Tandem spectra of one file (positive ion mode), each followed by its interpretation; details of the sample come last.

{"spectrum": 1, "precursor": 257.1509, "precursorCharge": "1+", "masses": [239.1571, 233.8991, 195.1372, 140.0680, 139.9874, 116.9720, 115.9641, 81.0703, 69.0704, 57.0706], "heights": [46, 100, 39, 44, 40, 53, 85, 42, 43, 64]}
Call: Low-mass fragments fit 81.0703 C6H9+, 69.0704 C5H9+, 57.0706 C4H9+. RT 5.7 min.

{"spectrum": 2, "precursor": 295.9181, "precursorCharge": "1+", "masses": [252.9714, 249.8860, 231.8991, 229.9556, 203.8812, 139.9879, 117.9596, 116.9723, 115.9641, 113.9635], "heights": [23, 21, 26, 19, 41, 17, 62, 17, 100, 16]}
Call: Reads as inorganic or metal-containing ion. Confidence 0.80. RT 5.7 min.

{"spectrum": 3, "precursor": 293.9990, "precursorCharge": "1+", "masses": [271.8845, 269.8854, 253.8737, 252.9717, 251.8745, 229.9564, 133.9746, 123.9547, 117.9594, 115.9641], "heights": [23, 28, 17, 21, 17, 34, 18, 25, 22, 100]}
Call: Reads as inorganic or metal-containing ion. Confidence 0.65. RT 5.8 min.

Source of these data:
Instrument: Q Exactive Plus
Method: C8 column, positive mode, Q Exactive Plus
Run type: pooled QC
Project: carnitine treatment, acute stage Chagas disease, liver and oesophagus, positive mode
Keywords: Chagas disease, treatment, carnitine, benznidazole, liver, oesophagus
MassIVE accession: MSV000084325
